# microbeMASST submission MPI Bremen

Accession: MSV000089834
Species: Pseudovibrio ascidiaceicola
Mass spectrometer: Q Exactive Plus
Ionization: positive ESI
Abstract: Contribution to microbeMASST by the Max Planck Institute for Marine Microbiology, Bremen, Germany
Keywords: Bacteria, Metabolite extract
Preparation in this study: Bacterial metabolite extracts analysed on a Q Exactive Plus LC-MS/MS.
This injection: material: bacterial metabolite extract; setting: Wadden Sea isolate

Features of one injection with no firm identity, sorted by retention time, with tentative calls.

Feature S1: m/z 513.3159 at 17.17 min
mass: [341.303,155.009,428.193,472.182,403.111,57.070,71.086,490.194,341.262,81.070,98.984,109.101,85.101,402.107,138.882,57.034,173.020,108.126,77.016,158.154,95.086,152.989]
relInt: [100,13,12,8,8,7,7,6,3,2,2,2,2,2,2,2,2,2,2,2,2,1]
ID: Likely the lipid LPG 18:0 (C24H49O9P, [M+H]+). Confidence 0.89.
Peak formulas, by exact mass: 341.303 C21H41O3+ (C3H9O6P lost) | 155.009 C3H8O5P+ | 71.086 C5H11+ | 57.070 C4H9+

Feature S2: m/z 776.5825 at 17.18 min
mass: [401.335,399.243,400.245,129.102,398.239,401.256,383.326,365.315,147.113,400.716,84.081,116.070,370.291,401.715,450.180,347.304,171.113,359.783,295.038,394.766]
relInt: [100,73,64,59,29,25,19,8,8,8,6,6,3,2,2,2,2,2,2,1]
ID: Fragments with one fitting formula: 147.113 C6H15N2O2+, 129.102 C6H13N2O+, 116.070 C5H10NO2+, 84.081 C5H10N+.

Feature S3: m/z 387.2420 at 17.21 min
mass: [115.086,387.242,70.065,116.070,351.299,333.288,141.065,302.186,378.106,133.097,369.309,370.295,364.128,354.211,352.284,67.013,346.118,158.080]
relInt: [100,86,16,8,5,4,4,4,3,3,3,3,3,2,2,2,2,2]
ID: Fragments with one fitting formula: 116.070 C5H10NO2+, 115.086 C5H11N2O+, 70.065 C4H8N+.

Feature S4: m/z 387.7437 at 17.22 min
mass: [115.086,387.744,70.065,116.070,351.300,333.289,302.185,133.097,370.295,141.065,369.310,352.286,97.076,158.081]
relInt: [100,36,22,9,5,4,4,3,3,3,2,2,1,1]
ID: Fragments with one fitting formula: 116.070 C5H10NO2+, 115.086 C5H11N2O+, 70.065 C4H8N+.

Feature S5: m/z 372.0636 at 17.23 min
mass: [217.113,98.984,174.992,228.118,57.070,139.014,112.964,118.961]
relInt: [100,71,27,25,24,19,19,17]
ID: Fragments with one fitting formula: 139.014 C5H3N2O3+, 57.070 C4H9+.

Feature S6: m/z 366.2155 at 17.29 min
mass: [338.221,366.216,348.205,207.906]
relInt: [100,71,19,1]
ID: C22H28N3O2+; most likely C22H27N3O2 as [M+H]+. No structure assigned. Confidence 0.76.
Peak formulas, by exact mass: 366.216 C22H28N3O2+ (precursor) | 338.221 C21H28N3O+ (CO lost)
Structure candidates for C22H27N3O2 [M+H]+, most likely first: CNC1=NCC#CC2CC(C)C34CCC(C(=O)[O-])=C3CC2C42CCC=[N+]1C2 26% | CNC1=NCC#CC2CC(C)C34CCC(C(=O)O)=C3CC2C42CC=CN1C2 4% | other 70%

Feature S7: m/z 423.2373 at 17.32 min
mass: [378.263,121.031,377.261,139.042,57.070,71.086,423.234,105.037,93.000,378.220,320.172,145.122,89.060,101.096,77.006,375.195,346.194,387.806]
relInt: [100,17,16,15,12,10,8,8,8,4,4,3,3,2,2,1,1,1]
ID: Fragments with one fitting formula: 71.086 C5H11+, 57.070 C4H9+.

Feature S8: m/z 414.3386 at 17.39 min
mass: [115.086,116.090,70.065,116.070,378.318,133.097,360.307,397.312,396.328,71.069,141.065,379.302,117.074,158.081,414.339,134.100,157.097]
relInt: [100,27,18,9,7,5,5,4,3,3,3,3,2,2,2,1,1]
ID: Fragments with one fitting formula: 133.097 C5H13N2O2+, 116.070 C5H10NO2+, 115.086 C5H11N2O+, 70.065 C4H8N+.

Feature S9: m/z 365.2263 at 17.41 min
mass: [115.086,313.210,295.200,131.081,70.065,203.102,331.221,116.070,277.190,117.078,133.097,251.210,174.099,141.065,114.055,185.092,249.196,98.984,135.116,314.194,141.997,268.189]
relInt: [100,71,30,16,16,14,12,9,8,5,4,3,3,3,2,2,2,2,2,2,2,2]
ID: Candidate ion formulas, none certain: C16H33N2O7+, score 0.52. If C16H33N2O7+: assigned ions: 203.102 C8H15N2O4+, 131.081 C5H11N2O2+, 116.070 C5H10NO2+, 115.086 C5H11N2O+, 70.065 C4H8N+.

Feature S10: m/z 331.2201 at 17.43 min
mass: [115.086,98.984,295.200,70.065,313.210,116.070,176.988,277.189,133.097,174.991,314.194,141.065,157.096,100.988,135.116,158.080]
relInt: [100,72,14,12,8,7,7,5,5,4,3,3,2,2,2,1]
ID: Mass differences fit 2 H2O to 295.200. Fragments with one fitting formula: 116.070 C5H10NO2+, 115.086 C5H11N2O+, 70.065 C4H8N+.

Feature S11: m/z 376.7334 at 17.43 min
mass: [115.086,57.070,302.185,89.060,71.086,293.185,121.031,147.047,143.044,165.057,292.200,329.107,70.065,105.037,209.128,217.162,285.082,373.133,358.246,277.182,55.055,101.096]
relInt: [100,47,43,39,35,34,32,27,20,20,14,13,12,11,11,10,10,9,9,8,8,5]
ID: Fragments with one fitting formula: 143.044 C5H7N2O3+, 115.086 C5H11N2O+, 89.060 C4H9O2+, 71.086 C5H11+, 70.065 C4H8N+, 57.070 C4H9+, 55.055 C4H7+.

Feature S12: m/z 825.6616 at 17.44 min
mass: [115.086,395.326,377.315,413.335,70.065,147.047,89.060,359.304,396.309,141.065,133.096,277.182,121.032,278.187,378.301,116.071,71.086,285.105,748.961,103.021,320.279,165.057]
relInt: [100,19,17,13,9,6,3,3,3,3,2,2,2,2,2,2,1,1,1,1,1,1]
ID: Fragments with one fitting formula: 115.086 C5H11N2O+, 70.065 C4H8N+.

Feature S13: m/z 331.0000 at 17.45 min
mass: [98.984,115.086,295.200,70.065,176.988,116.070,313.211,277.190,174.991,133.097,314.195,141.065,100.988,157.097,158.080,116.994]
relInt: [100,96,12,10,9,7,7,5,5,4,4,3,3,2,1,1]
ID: Fragments with one fitting formula: 116.070 C5H10NO2+, 115.086 C5H11N2O+, 70.065 C4H8N+.

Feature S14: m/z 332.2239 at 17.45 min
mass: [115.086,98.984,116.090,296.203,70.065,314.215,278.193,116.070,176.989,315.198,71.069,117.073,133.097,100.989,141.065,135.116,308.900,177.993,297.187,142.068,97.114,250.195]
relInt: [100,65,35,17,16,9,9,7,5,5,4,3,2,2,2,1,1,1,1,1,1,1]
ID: Mass differences fit 2 H2O to 296.203. Fragments with one fitting formula: 116.070 C5H10NO2+, 115.086 C5H11N2O+, 70.065 C4H8N+.

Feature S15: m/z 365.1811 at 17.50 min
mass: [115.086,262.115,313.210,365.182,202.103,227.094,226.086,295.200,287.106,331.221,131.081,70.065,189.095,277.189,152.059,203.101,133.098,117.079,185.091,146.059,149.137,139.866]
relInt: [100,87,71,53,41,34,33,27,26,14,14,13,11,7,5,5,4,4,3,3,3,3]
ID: Fragments with one fitting formula: 131.081 C5H11N2O2+, 115.086 C5H11N2O+, 70.065 C4H8N+.
